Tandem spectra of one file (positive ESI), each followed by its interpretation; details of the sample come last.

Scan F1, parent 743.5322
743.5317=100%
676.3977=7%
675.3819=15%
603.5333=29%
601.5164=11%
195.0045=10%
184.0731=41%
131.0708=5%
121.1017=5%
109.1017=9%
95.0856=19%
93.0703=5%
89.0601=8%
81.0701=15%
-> Fragments with one fitting formula: 131.0708 C6H11O3+, 121.1017 C9H13+, 109.1017 C8H13+, 95.0856 C7H11+, 93.0703 C7H9+, 89.0601 C4H9O2+, 81.0701 C6H9+. Commonly read as 89.0601 (polyethylene glycol unit), though other structures fit. Ranked ion formulas (unconfirmed): C40H76N2O8P+ (85% of fragment height). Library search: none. RT 5.0 min.

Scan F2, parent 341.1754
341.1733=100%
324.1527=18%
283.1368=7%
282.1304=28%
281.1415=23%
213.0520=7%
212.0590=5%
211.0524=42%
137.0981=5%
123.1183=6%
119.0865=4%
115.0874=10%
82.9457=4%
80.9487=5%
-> Fragments with one fitting formula: 119.0865 C9H11+, 115.0874 C5H11N2O+. Formula: undetermined. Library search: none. RT 3.4 min.

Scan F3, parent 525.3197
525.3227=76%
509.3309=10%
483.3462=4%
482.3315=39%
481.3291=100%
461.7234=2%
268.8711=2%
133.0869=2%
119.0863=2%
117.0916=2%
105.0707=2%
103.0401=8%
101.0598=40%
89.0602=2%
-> Mass differences fit CO2 to 481.3291. Fragments with one fitting formula: 101.0598 C5H9O2+. Formula: undetermined. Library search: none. RT 4.6 min.

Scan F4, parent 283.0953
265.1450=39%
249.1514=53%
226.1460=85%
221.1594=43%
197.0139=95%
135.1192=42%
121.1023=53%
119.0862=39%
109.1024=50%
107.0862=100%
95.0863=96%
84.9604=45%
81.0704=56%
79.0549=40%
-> Fragments with one fitting formula: 119.0862 C9H11+, 107.0862 C8H11+, 95.0863 C7H11+, 81.0704 C6H9+, 79.0549 C6H7+. Formula: undetermined. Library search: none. RT 3.6 min.

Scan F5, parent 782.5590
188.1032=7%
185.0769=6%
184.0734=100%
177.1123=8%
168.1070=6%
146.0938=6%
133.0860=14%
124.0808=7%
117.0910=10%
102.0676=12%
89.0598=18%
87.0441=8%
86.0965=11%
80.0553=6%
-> Fragments with one fitting formula: 133.0860 C6H13O3+, 89.0598 C4H9O2+, 87.0441 C4H7O2+, 86.0965 C5H12N+. Commonly read as 89.0598 (polyethylene glycol unit), though other structures fit. Formula: undetermined. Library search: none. RT 6.9 min.

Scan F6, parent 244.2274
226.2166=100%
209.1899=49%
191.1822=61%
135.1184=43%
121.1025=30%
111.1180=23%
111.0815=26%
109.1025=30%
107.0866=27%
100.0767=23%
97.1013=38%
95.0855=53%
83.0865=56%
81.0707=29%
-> Best ion formula, uncertain: C14H30NO2+. This ion alone may not settle the call. (p = 0.86). RT 5.0 min.
Peak assignments: 81.0707 = C6H9+; 83.0865 = C6H11+; 95.0855 = C7H11+; 97.1013 = C7H13+; 209.1899 = C14H25O+; 226.2166 = C14H28NO+

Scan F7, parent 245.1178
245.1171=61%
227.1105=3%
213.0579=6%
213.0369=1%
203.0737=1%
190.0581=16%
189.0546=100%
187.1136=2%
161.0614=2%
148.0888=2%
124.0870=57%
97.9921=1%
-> [M+H]+ of C15H16O3; best candidate, uncertain: Osthole, COc1ccc2ccc(=O)oc2c1CC=C(C)C. (p = 0.52). RT 4.2 min.
Candidates for C15H16O3 [M+H]+, with the chance of each: Osthole, COc1ccc2ccc(=O)oc2c1CC=C(C)C 0.52; 5-methoxy-6-(3-methylbut-3-enyl)chromen-2-one, C=C(C)CCc1ccc2oc(=O)ccc2c1OC 0.05; none of these 0.43
Peak assignments: 189.0546 = C11H9O3+; 245.1171 = C15H17O3+ precursor

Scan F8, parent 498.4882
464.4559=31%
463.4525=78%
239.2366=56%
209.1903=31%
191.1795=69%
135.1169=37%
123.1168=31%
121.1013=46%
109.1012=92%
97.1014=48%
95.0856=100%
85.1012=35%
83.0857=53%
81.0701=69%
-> C31H64NO3+; most likely C31H60O3 as [M+NH4]+. No structure assigned. Class: Fatty Acyls. (p = 0.74). RT 6.6 min.
Candidates for C31H60O3 [M+NH4]+, with the chance of each: 5-Hydroxy-14,16-hentriacontanedione, CCCCCCCCCCCCCCCC(=O)CC(=O)CCCCCCCCC(O)CCCC 0.06; 8-Hydroxy-14,16-hentriacontanedione, CCCCCCCCCCCCCCCC(=O)CC(=O)CCCCCC(O)CCCCCCC 0.05; none of these 0.89
Peak assignments: 81.0701 = C6H9+; 83.0857 = C6H11+; 85.1012 = C6H13+; 95.0856 = C7H11+; 97.1014 = C7H13+; 109.1012 = C8H13+; 121.1013 = C9H13+; 123.1168 = C9H15+; 135.1169 = C10H15+; 191.1795 = C14H23+; 209.1903 = C14H25O+; 239.2366 = C16H31O+; 463.4525 = C31H59O2+

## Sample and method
Organism or sample type: Zea mays with Bacillus subtilis
Acquired on: Q-Exactive
Preparation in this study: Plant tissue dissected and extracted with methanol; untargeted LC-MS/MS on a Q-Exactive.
Extract: methanol
Treatment: Bacillus subtilis inoculation
Material: corn plant tissue
Title: Corn-Bacillus Interaction V
Tags: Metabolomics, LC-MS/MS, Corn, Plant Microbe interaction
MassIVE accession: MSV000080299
